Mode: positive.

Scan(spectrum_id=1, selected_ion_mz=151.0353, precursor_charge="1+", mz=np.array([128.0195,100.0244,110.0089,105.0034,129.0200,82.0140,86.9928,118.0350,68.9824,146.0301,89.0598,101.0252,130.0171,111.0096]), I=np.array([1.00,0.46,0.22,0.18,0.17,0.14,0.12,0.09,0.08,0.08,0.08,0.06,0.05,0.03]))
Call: Likely magnesium adduct ion: MgC5H7N2O2+. Confidence 0.79. Eluted at 0.1 min.

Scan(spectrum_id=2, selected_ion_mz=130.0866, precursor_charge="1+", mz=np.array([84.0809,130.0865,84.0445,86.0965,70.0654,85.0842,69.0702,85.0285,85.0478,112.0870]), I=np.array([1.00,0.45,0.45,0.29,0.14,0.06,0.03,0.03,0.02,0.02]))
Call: Precursor loses CO2 to 86.0965, CH2O2 to 84.0809, C2H6O to 84.0445, C2H4O2 to 70.0654. Tentatively Pipecolic acid, O=C(O)C1CCCCN1 (C6H11NO2, [M+H]+). Class: Carboxylic acids and derivatives. Confidence 0.68. Eluted at 0.3 min.
Ranked candidates for C6H11NO2 [M+H]+: Pipecolic acid, O=C(O)C1CCCCN1: 0.68; something else: 0.32

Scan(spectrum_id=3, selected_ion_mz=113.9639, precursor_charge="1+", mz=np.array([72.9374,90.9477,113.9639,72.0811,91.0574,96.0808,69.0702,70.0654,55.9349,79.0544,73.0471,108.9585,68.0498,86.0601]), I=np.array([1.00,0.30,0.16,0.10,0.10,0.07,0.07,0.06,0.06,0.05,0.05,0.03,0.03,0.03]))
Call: Likely iron adduct ion: FeC2H4NO+. Confidence 0.97. Eluted at 0.1 min.

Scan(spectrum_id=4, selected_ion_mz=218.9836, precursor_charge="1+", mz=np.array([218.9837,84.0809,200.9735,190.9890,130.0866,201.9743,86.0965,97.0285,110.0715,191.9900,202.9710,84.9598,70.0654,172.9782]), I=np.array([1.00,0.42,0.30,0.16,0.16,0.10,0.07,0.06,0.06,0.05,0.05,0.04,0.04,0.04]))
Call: Precursor loses H2O to 200.9735, CO to 190.9890. Best ion formula, uncertain: C7H4N2NaO3S+. The call may need more than this one scan. Eluted at 0.2 min.

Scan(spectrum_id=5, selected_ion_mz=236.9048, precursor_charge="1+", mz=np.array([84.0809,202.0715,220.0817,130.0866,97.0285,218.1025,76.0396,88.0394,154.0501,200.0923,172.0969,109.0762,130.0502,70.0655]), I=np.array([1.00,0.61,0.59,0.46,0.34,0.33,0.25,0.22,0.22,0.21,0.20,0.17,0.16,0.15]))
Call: Unknown. Eluted at 0.2 min.

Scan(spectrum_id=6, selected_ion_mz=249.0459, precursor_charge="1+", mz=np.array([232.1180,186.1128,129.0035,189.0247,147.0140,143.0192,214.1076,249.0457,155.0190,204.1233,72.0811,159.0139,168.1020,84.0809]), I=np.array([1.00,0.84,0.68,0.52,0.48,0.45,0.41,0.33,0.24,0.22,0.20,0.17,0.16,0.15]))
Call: Precursor loses C2H4O2 to 189.0247. Eluted at 0.3 min.

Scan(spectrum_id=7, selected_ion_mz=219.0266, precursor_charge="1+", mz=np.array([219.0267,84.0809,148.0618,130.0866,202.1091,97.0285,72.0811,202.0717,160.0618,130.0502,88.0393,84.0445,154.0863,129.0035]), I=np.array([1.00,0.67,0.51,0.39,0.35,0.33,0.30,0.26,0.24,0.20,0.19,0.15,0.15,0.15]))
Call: Fragments with one fitting formula: 130.0502 C5H8NO3+, 97.0285 C5H5O2+, 88.0393 C3H6NO2+, 84.0445 C4H6NO+. Eluted at 0.3 min.

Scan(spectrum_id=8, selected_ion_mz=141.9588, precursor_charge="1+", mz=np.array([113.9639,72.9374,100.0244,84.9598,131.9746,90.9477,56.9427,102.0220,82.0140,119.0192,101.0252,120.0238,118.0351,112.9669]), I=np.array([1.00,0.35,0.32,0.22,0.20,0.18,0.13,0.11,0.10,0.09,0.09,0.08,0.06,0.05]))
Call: Likely iron adduct ion: FeC3H4NO2+. A better scan would help confirm this. Confidence 0.95. Eluted at 0.2 min.

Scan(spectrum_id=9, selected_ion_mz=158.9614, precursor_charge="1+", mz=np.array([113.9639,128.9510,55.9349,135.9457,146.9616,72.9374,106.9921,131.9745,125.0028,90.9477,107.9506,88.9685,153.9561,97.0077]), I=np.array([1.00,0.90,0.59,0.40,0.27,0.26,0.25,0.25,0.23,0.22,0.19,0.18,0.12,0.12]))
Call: Likely inorganic or metal-containing ion. Confidence 0.80. Eluted at 0.1 min.

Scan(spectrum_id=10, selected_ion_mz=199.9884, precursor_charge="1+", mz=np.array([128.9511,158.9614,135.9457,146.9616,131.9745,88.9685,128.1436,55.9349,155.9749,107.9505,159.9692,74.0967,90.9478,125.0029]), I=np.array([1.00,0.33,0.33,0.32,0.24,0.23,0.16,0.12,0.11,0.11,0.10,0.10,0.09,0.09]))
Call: Likely inorganic or metal-containing ion. Confidence 0.80. Eluted at 0.1 min.

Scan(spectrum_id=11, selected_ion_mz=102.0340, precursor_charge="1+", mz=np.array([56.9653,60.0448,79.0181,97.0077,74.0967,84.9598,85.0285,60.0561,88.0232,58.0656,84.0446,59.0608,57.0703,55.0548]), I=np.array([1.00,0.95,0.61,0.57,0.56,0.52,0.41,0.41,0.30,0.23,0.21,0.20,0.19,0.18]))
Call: Unknown. Eluted at 0.1 min.

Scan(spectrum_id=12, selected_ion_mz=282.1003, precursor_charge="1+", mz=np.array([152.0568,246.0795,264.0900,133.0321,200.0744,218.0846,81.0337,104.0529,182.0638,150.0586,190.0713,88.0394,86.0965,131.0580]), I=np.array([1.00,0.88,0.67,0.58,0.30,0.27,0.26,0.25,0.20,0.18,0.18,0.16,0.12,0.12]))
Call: Precursor loses H2O to 264.0900, 2 H2O to 246.0795, CH2O2 + H2O to 218.0846, C5H8O4 to 150.0586. Ion C10H20NO6S+, likely [M+H]+ of C10H19NO6S; structure open. A better scan would help confirm this. Confidence 0.78. Eluted at 0.3 min.

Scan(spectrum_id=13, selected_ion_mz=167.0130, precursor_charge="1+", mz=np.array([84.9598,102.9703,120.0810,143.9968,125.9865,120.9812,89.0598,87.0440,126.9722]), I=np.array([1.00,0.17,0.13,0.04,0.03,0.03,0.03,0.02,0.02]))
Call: Likely inorganic or metal-containing ion. Confidence 0.80. Eluted at 0.1 min.

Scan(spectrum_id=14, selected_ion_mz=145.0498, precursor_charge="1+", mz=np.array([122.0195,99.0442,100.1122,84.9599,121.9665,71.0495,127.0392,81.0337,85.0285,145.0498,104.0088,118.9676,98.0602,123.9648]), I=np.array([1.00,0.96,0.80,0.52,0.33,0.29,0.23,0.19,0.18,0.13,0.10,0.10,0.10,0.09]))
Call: Precursor loses H2O to 127.0392, CH2O2 to 99.0442, CH2O2 + H2O to 81.0337, C2H2O3 to 71.0495. Ion formula C6H9O4+; adduct and structure open. Much of the strong signal is not assigned to this ion. Eluted at 0.1 min.

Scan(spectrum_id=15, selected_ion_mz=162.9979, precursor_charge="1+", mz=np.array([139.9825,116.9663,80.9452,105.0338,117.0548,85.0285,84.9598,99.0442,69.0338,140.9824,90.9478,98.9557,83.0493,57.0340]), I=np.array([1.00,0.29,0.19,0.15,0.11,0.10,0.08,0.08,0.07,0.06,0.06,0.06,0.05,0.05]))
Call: Likely inorganic or metal-containing ion. Confidence 0.80. Eluted at 0.1 min.

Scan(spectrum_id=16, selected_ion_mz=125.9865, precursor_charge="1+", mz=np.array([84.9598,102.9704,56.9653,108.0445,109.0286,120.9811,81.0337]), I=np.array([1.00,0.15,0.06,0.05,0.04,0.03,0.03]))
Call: Likely calcium adduct ion: CaC3H4NO2+. Confidence 0.65. Eluted at 0.1 min.

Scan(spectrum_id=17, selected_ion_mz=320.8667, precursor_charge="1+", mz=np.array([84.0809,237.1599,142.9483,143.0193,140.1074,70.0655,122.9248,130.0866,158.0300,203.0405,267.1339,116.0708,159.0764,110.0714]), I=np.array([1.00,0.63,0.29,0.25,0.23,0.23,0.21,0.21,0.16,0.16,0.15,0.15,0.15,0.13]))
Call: Fragments with one fitting formula: 116.0708 C5H10NO2+, 110.0714 C5H8N3+, 84.0809 C5H10N+, 70.0655 C4H8N+. Eluted at 0.3 min.

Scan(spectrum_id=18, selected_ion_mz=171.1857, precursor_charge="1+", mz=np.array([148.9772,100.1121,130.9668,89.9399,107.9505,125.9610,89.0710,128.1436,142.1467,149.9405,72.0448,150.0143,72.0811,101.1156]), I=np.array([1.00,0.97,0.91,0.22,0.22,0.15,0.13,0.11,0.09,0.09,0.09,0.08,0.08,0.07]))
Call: Ion formula C10H23N2+; adduct and structure open. A better scan would help confirm this. Much of the strong signal is not assigned to this ion. Eluted at 0.1 min.

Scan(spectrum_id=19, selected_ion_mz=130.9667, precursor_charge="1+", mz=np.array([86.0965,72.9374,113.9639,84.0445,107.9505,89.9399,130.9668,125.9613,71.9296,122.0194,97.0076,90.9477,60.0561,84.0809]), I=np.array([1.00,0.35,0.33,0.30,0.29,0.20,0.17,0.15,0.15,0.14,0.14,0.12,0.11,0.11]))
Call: Likely iron adduct ion: FeC2H5NO2+. Confidence 0.97. Eluted at 0.1 min.

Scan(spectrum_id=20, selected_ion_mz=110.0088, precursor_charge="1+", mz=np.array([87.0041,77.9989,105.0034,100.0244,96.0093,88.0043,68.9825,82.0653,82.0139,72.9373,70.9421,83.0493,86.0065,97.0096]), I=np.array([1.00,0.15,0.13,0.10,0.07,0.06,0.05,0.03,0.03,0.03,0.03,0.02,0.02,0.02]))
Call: Likely magnesium adduct ion: MgC3H4NO2+. Confidence 0.94. Eluted at 0.1 min.

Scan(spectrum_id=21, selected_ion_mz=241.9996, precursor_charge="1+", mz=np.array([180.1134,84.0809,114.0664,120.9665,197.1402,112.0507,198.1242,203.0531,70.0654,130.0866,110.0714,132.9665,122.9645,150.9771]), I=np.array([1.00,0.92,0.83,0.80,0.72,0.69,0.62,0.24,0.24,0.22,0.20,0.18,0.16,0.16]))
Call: Likely inorganic or metal-containing ion. A better scan would help confirm this. Confidence 0.78. Eluted at 0.2 min.

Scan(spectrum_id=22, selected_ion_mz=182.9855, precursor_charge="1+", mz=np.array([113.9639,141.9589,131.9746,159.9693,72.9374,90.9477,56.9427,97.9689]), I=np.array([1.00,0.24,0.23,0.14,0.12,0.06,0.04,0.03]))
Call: Likely inorganic or metal-containing ion. Confidence 0.80. Eluted at 0.1 min.

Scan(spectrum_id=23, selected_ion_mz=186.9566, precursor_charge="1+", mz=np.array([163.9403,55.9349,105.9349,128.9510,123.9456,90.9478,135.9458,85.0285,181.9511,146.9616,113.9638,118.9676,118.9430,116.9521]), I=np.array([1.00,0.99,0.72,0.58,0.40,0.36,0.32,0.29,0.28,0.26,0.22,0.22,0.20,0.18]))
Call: Likely inorganic or metal-containing ion. Confidence 0.80. Eluted at 0.1 min.

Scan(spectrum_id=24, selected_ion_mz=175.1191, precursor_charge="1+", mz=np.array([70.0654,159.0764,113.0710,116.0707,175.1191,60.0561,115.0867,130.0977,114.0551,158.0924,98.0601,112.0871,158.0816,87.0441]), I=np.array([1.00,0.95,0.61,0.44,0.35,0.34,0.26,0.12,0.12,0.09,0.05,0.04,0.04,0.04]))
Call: Precursor loses CH3NO to 130.0977. Likely Arginine, NC(N)=NCCCC(N)C(=O)O (C6H14N4O2, [M+H]+). Confidence 0.88. Eluted at 0.2 min.
Ranked candidates for C6H14N4O2 [M+H]+: Arginine, NC(N)=NCCCC(N)C(=O)O: 0.88; something else: 0.12

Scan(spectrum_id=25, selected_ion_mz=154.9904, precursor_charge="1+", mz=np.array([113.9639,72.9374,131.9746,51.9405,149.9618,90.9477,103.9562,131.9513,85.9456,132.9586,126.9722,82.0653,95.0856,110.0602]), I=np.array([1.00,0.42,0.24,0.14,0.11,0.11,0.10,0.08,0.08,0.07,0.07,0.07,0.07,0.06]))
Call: Likely inorganic or metal-containing ion. Confidence 0.80. Eluted at 0.2 min.

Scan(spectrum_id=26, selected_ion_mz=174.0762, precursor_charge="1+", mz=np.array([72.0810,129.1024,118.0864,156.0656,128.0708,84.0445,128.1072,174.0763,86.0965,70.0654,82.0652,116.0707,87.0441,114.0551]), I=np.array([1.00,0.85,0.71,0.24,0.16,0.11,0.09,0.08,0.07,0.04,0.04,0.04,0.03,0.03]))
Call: Precursor loses H2O to 156.0656, CH2O2 to 128.0708. Ion C7H12NO4+, likely [M+H]+ of C7H11NO4; structure open. Confidence 0.82. Eluted at 0.3 min.

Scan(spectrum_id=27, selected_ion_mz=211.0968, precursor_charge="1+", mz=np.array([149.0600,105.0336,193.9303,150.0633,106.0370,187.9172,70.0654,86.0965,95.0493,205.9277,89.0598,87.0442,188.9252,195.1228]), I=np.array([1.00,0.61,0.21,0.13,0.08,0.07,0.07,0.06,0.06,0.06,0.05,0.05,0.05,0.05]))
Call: [M+H]+ of C11H14O4; a weak lead is 2-(2-Hydroxyethoxy)ethyl benzoate, O=C(OCCOCCO)c1ccccc1 or something close to it. Class: Benzene and substituted derivatives. Confidence 0.52. Eluted at 0.1 min.
Ranked candidates for C11H14O4 [M+H]+: 2-(2-Hydroxyethoxy)ethyl benzoate, O=C(OCCOCCO)c1ccccc1: 0.45; something else: 0.55

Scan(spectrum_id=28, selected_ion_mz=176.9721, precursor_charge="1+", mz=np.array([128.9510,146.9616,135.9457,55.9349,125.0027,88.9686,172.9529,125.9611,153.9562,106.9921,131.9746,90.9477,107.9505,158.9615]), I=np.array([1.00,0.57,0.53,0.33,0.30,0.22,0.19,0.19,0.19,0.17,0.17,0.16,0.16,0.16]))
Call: Likely inorganic or metal-containing ion. Confidence 0.80. Eluted at 0.1 min.

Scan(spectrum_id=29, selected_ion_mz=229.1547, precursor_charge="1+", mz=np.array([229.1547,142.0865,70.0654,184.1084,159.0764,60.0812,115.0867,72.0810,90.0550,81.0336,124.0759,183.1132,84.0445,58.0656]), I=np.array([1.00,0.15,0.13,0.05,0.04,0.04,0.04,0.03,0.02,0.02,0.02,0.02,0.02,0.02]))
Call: Precursor loses C2H6O to 183.1132. Fragments: 159.0764 C6H11N2O3+, 142.0865 C7H12NO2+, 115.0867 C5H11N2O+, 72.0810 C4H10N+, 70.0654 C4H8N+, 60.0812 C3H10N+. Best ion formula, uncertain: C11H21N2O3+. Confidence 0.58. Eluted at 0.4 min.
